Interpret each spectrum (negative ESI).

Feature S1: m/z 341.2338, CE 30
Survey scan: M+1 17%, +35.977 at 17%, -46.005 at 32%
127.051 17
139.112 9 C9H15O-
145.062 19
155.107 3 C9H15O2- loss of C10H18O3
169.123 5 C10H17O2- loss of C9H16O3
171.103 31 C9H15O3- loss of C10H18O2
181.123 8 C11H17O2- loss of C8H16O3
183.139 4 C11H19O2- loss of C8H14O3
193.123 5 C12H17O2- loss of C7H16O3
201.112 9 C10H17O4- loss of C9H16O
211.134 28 C12H19O3- loss of C7H14O2
212.201 9
275.201 8 C18H27O2- loss of CH6O3
279.244 19
293.212 15 C18H29O3- loss of CH4O2
295.228 5 C18H31O3- loss of CH2O2
311.223 13 C18H31O4- loss of CH2O
341.233 100 precursor
Call: Ion formula probably C19H33O5-. Retention 87 s.

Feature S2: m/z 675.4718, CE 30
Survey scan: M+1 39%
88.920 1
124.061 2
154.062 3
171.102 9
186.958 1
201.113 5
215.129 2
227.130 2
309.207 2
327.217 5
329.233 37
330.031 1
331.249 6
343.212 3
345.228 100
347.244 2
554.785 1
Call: Ranked ion formulas (unconfirmed): C37H63N4O7- (91% of fragment height). Retention 56 s.

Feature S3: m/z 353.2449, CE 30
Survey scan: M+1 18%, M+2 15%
92.035 7 C2H6NO3-
100.898 8
109.041 10 C5H5N2O-
117.121 7
127.051 97 C5H7N2O2-
128.035 15 C5H6NO3-
145.062 100 C5H9N2O3-
146.041 7
281.744 10
291.244 47 C18H31N2O- loss of CH2O3
309.255 10 C18H33N2O2- loss of CO2
335.234 7 C19H31N2O3- loss of H2O
353.244 24 precursor
Call: Tentatively the lipid FA 14:1 amide of glutamine (C19H34N2O4, [M-H]-). Retention 93 s.

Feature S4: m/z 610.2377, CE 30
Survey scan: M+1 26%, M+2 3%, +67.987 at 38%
78.959 2
92.028 2
152.996 32
214.048 3
228.179 2
260.104 2
262.010 9 C6H10NNaO7P-
277.217 100 C18H29O2-
280.020 9 C6H12NNaO8P-
308.359 2
376.893 3
388.862 2
455.218 10
472.179 2
474.263 27
542.250 47
Call: Tentatively the lipid LPS 20:5 (C26H42NO9P, [M-H+HCOONa]-). This ion alone may not settle the call. Retention 100 s.

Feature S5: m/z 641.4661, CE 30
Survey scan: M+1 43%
114.050 1
171.102 2
197.119 1
247.900 1
311.222 7 C18H31O4-
327.217 3
329.233 100 C18H33O5-
330.237 2
331.250 8 C18H35O5-
610.010 1
Call: Ion formula probably C36H65O9-. Retention 60 s.

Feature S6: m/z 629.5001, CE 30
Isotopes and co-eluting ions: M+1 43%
148.810 5
148.816 8
148.822 11
148.828 12
148.835 28
148.840 8
148.841 9
148.847 11
148.853 9
277.217 47 C18H29O2-
293.969 5
295.228 8 C18H31O3-
311.170 15 C13H27O8-
312.172 14
313.166 7 C16H25O6-
313.238 96 C18H33O4-
315.254 100 C18H35O4-
417.402 5
Call: Ion formula probably C36H69O8-. Retention 107 s.

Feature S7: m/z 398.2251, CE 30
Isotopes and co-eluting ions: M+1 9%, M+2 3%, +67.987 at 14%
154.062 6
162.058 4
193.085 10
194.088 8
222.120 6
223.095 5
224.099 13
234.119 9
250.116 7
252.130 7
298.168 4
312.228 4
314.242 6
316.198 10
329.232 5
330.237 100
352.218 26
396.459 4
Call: Ion formula probably C21H33O7-. What was isolated is the M+1 isotope of that ion. Retention 61 s.

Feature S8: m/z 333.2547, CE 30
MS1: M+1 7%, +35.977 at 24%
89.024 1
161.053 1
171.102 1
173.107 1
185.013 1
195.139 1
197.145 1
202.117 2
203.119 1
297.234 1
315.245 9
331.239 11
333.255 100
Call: Ion formula probably C20H33N2O2-. Retention 57 s.

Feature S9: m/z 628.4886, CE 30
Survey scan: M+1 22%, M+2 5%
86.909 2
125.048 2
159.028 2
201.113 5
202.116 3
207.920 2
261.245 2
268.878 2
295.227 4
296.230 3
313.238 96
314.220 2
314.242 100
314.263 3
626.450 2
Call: Composition C36H67O8-; not identified further. What was isolated is the M+1 isotope of that ion. Retention 90 s.

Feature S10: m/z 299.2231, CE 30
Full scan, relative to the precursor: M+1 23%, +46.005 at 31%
99.081 10 C6H11O-
125.097 4 C8H13O- loss of C9H18O3
127.076 4 C7H11O2- loss of C10H20O2
127.112 4 C8H15O- loss of C9H16O3
129.092 27 C7H13O2- loss of C10H18O2
155.144 4 C10H19O- loss of C7H12O3
169.123 56 C10H17O2- loss of C7H14O2
171.102 8 C9H15O3- loss of C8H16O
181.123 9 C11H17O2- loss of C6H14O2
183.139 10 C11H19O2- loss of C6H12O2
195.139 4 C12H19O2- loss of C5H12O2
201.113 12 C10H17O4- loss of C7H14
237.223 4 C16H29O- loss of CH2O3
263.201 17 C17H27O2- loss of 2 H2O
281.212 26 C17H29O3- loss of H2O
297.209 3
299.223 100 precursor
Call: Tentatively the lipid FA 17:1;O2 (C17H32O4, [M-H]-). Retention 70 s.

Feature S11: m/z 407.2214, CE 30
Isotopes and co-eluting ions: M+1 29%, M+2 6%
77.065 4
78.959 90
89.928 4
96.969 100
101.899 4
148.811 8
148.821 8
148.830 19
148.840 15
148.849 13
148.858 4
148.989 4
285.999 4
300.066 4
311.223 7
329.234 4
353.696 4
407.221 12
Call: Ranked ion formulas (unconfirmed): C19H36O7P- (42% of fragment height). Retention 61 s.

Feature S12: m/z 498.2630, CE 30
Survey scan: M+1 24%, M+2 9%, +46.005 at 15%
100.933 3
133.855 2
140.012 2
154.819 2
191.108 2
196.037 2
203.180 8 C15H23-
213.186 3
214.048 9
218.054 2
250.145 2
257.228 40 C19H29-
301.197 3
301.217 100 C20H29O2- loss of C3H13NNaO5P
301.237 2
313.061 2
453.683 2
455.972 2
Call: [M+Na-2H]- of C23H44NO7P; a weak lead is GP-NAE 18:2, CCCCCC=CCC=CCCCCCCCC(=O)NCCOP(=O)(O)OCC(O)CO or something close to it. This ion alone may not settle the call. Retention 98 s.

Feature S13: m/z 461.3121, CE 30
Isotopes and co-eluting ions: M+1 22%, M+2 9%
79.081 4
99.925 4
100.933 4
151.040 7 C8H7O3-
166.027 53 C8H6O4-•
167.035 36 C8H7O4-
173.054 4
241.283 3
247.787 3
252.302 4
299.259 10 C18H35O3- loss of C6H10O5
403.971 3
406.100 5
425.302 7
443.301 5 C24H43O7- loss of H2O
461.312 100 precursor
Call: Ion C24H45O8-, likely [M-H]- of C24H46O8; structure open. Retention 104 s.

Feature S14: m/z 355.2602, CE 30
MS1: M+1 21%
83.061 2
84.045 1
101.072 6 C4H9N2O-
109.041 7 C5H5N2O-
127.051 97 C5H7N2O2-
128.035 14 C5H6NO3-
145.062 91 C5H9N2O3-
209.191 3
226.218 37 C14H28NO- loss of C5H7NO3
252.233 1
266.248 1
293.260 100 C18H33N2O- loss of CH2O3
311.270 7 C18H35N2O2- loss of CO2
337.250 9 C19H33N2O3- loss of H2O
355.260 49 precursor
Call: [M-H]- of C19H36N2O4; probably Gln-C14:0, CCCCCCCCCCCCCC(=O)NC(CCC(N)=O)C(=O)O or a near isomer. Likely class: Carboxylic acids and derivatives. Retention 110 s.
Chance of each structure for C19H36N2O4 [M-H]-: 0.83 Gln-C14:0, CCCCCCCCCCCCCC(=O)NC(CCC(N)=O)C(=O)O; 0.17 something else

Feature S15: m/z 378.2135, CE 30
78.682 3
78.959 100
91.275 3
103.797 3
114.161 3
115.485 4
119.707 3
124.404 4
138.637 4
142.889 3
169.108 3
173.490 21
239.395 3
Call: Ion formula probably C18H34O6P-. What was isolated is the M+1 isotope of that ion. Retention 68 s.

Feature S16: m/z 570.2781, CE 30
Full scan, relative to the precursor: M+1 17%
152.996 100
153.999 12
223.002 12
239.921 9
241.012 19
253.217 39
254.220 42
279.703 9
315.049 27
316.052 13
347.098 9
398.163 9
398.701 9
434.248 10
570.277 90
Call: Composition C25H46O12P-; not identified further. Likely class: Glycerophospholipids. What was isolated is the M+1 isotope of that ion. Retention 90 s.

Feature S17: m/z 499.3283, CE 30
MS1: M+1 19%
112.985 10
125.097 19 C8H13O-
151.040 21 C8H7O3-
171.102 12 C9H15O3-
187.097 100 C9H15O4-
201.114 8 C10H17O4-
205.118 6
274.706 6
291.196 11 C18H27O3-
304.971 6
309.207 11 C18H29O4- loss of C9H18O4
311.223 24 C18H31O4- loss of C9H16O4
327.218 19 C18H31O5- loss of C9H16O3
329.234 18 C18H33O5- loss of C9H14O3
330.021 6
450.479 6
499.330 38 precursor
Call: Ion formula probably C27H47O8-. Retention 70 s.

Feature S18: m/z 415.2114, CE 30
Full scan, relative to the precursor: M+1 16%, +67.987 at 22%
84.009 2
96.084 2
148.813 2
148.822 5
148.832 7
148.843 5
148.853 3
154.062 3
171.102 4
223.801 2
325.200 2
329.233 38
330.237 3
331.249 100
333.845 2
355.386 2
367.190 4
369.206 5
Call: Composition C22H32NaO6-; not identified further. This ion alone may not settle the call. Much of the strong signal is not assigned to this ion. Retention 58 s.

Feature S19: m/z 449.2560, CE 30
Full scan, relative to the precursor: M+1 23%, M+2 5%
89.024 4 C3H5O3-
92.027 5
93.034 10 C6H5O-
96.960 7
96.969 6
119.035 56 C4H7O4-
133.065 4 C9H9O-
136.017 13 C7H4O3-•
137.024 100 C7H5O3-
148.823 7
148.833 13
148.843 8
148.852 6
275.165 5 C17H23O3- loss of C8H14O4
277.145 5 C16H21O4- loss of C9H16O3
311.222 6 C18H31O4- loss of C7H6O3
329.233 41 C18H33O5- loss of C7H4O2
449.251 4 precursor
Call: Ion C25H37O7-, likely [M-H]- of C25H38O7; structure open. Retention 59 s.

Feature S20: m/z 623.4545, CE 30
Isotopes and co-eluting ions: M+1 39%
79.048 1
100.933 3
183.138 2
190.956 1
201.113 5 C10H17O4-
208.017 1
208.182 1
287.223 2
291.196 3
293.212 3
295.229 2
309.207 5 C18H29O4-
311.223 19 C18H31O4-
313.238 100 C18H33O4-
372.061 1
465.217 2
618.263 2
623.449 2 precursor
Call: Ion C36H63O8-, likely [M-H]- of C36H64O8; structure open. Retention 84 s.

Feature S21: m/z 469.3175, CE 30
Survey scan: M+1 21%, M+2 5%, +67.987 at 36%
82.884 2
112.986 15
138.816 3
157.087 12 C8H13O3-
158.205 3
163.896 2
171.102 3 C9H15O3-
180.973 3
192.097 2
201.113 3 C10H17O4-
311.168 3
311.222 6 C18H31O4- loss of C8H14O3
415.284 3 C26H39O4- loss of 3 H2O
440.079 2
451.307 17 C26H43O6- loss of H2O
469.317 100 precursor
Call: Ion formula probably C26H45O7-. A better scan would help confirm this. Retention 96 s.

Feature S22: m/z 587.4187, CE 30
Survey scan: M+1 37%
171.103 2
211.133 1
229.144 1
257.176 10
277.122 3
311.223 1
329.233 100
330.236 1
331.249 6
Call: Ranked ion formulas (unconfirmed): C32H59O9- (95% of fragment height); C33H55N4O5- (95% of fragment height). Under C32H59O9-: peaks explained: 331.249 C18H35O5-, 329.233 C18H33O5-, 257.176 C14H25O4-. Retention 57 s.

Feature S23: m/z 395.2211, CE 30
78.959 88 O3P-
127.051 6
135.066 33 C5H11O4-
145.061 10
147.066 15 C6H11O4-
171.102 14 C9H15O3-
174.956 7
177.077 26
205.159 9 C14H21O- loss of C4H15O6P
223.095 5
249.111 9
259.171 9 C17H23O2- loss of CH13O5P
277.181 100 C17H25O3- loss of CH11O4P
293.212 16 C18H29O3- loss of H7O4P
311.223 54 C18H31O4- loss of H5O3P
327.218 22
349.200 6
395.216 6 precursor
Call: Ion C18H36O7P-, likely [M-H]- of C18H37O7P; structure open. A better scan would help confirm this. The spectrum may be mixed. Retention 62 s.
Chance of each structure for C18H37O7P [M-H]-: 0.35 phosphonooxy-(10S)-hydroxyoctadecanoate, CCCCCCCCC(O)C(CCCCCCCC(=O)O)OP(=O)(O)O; 0.06 9-hydroxy-10-phosphonooxyoctadecanoic acid, CCCCCCCCC(OP(=O)(O)O)C(O)CCCCCCCC(=O)O; 0.03 phosphono 12-hydroxyoctadecaneperoxoate, CCCCCCC(O)CCCCCCCCCCC(=O)OOP(=O)(O)O; 0.56 something else

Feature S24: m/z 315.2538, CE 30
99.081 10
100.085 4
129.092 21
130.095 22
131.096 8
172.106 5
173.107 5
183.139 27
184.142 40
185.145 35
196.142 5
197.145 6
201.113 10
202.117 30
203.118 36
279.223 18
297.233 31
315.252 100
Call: Composition C18H35O4-; not identified further. Much of the strong signal is not assigned to this ion. The spectrum may be mixed. Retention 82 s.

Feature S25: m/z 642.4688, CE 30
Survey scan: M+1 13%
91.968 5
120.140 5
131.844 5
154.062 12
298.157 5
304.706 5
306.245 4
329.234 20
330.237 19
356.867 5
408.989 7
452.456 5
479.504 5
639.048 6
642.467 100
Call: Ion formula probably C36H65O9-. What was isolated is the M+1 isotope of that ion. Retention 90 s.

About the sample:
Species: Helicoverpa armigera
Mass spectrometer: Thermo Fusion Tribrid Orbitrap
Preparation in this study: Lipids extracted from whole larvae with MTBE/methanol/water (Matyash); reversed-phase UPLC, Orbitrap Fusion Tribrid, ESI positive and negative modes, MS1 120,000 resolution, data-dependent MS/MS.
Method: negative mode
Treatment: artificial diet (control)
Medium: artificial diet
Material: whole larvae
Time: late response (48 h)
Title: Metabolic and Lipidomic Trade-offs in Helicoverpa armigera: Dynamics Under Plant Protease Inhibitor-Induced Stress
